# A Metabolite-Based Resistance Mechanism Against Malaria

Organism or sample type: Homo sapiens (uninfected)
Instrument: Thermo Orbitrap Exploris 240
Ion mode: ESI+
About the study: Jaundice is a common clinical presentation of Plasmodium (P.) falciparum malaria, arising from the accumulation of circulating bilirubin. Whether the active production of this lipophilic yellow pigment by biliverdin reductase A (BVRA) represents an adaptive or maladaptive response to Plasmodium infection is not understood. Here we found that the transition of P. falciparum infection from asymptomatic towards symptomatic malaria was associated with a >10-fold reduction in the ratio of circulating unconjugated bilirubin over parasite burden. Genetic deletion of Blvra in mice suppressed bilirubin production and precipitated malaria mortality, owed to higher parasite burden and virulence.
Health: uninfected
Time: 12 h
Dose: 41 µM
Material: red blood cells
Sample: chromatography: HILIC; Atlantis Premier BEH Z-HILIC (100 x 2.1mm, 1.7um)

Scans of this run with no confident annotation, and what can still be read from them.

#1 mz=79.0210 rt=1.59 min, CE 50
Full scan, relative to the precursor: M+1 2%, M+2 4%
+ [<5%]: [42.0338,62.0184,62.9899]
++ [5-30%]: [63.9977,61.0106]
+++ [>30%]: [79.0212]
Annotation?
Likely Dimethyl sulfoxide, C[S+](C)[O-] (C2H6OS, [M+H]+).
Ranked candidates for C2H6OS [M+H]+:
- Dimethyl sulfoxide, C[S+](C)[O-], p=0.89
- something else, p=0.11
Annotated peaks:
- 61.0106 = C2H5S+
- 62.9899 = CH3OS+
- 79.0212 = C2H7OS+ (precursor)

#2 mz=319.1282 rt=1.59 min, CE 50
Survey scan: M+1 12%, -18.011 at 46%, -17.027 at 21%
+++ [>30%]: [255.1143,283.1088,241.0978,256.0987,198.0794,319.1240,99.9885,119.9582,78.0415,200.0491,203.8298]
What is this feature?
Ion formula C16H19N2O5+; adduct and structure open. This scan alone may not settle the call.

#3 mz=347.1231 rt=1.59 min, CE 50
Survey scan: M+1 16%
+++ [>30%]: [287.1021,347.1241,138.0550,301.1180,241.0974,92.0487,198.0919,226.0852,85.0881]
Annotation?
C17H19N2O6+; most likely C17H18N2O6 as [M+H]+. No structure assigned.
Ranked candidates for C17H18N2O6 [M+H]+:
- O=Cc1cc(CCC(=O)O)c(Cc2[nH]c(C=O)cc2CCC(=O)O)[nH]1, p=0.06
- Nifedipine, COC(=O)C1=C(C)NC(C)=C(C(=O)OC)C1c1ccccc1[N+](=O)[O-], p=0.05
- something else, p=0.89
Annotated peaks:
- 92.0487 = C6H6N+
- 138.0550 = C7H8NO2+
- 198.0919 = C13H12NO+
- 226.0852 = C14H12NO2+
- 241.0974 = C14H13N2O2+
- 287.1021 = C15H15N2O4+
- 301.1180 = C16H17N2O4+
- 347.1241 = C17H19N2O6+ (precursor)

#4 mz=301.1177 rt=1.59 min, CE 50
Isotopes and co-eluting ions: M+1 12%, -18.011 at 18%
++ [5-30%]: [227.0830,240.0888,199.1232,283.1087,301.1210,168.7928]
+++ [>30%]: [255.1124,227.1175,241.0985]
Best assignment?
C16H17N2O4+; most likely C16H16N2O4 as [M+H]+. No structure assigned.
Ranked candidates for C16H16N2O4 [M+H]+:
- C=CC1=C(C)C(=CC2=C(C)C(=CCC(=O)O)C(=O)N2)NC1=O (in silico), p=0.05
- C=CC1=C(C)C(=O)NC1=CC1=C(C)C(=CCC(=O)O)C(=O)N1 (in silico), p=0.05
- something else, p=0.90
Annotated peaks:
- 199.1232 = C13H15N2+
- 227.1175 = C14H15N2O+
- 240.0888 = C14H12N2O2+•
- 255.1124 = C15H15N2O2+
- 301.1210 = C16H17N2O4+ (precursor)

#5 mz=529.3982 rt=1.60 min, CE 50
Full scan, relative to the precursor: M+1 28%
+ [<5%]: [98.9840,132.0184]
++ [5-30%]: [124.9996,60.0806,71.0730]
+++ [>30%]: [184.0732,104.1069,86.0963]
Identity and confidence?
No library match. No formula scored well. Small ions: 104.1069 C5H14NO+, 86.0963 C5H12N+, 60.0806 C3H10N+.

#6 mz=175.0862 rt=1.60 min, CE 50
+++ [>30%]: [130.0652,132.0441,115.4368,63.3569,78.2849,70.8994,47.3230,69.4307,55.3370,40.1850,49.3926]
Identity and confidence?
C10H11N2O+; most likely C10H10N2O as [M+H]+. No structure assigned. Much of the strong signal is not assigned to this ion.

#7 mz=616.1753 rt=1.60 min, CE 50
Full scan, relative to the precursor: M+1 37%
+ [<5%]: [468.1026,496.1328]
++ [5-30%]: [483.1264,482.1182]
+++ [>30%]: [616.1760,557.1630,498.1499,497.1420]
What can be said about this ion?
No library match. Ranked ion formulas (unconfirmed): C24H36NNaO14P+, score 0.36.

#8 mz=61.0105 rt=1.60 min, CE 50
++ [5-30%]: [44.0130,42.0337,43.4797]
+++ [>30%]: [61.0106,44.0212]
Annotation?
Ion formula C2H5S+; adduct and structure open. This ion alone may not settle the call.

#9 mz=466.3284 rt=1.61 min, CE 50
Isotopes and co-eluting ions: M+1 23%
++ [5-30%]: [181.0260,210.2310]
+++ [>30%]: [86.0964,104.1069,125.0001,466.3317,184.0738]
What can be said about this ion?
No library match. No formula scored well. Small ions: 104.1069 C5H14NO+, 86.0964 C5H12N+.

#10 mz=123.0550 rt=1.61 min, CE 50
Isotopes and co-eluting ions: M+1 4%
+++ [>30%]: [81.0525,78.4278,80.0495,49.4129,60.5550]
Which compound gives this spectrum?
Ion formula C6H7N2O+; adduct and structure open. This scan alone may not settle the call. Much of the strong signal is not assigned to this ion.

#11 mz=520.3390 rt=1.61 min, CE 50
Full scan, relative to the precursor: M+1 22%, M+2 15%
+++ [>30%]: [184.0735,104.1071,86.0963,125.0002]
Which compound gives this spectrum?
C26H51NO7P+; most likely C26H50NO7P as [M+H]+. No structure assigned. Class: Glycerophospholipids.
Annotated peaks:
- 86.0963 = C5H12N+
- 104.1071 = C5H14NO+
- 125.0002 = C2H6O4P+
- 184.0735 = C5H15NO4P+

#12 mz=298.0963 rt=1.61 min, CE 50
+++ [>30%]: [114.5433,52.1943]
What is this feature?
Ion formula probably C11H16N5O3S+. This scan alone may not settle the call. Much of the strong signal is not assigned to this ion. The spectrum may be mixed.

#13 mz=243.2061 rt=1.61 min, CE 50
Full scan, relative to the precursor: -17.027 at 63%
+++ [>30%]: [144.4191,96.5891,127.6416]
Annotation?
Ion formula probably C13H27N2O2+. This ion alone may not settle the call. Much of the strong signal is not assigned to this ion.

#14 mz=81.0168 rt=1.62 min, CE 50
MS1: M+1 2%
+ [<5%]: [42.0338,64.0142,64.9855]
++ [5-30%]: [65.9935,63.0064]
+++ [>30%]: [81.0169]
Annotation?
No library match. No formula scored well. Precursor loses H2O to 63.0064. Small ions: 42.0338 C2H4N+.

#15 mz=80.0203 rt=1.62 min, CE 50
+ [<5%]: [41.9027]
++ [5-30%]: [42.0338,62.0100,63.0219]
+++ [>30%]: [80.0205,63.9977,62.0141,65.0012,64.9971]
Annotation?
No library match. No formula scored well. The spectrum may be mixed.
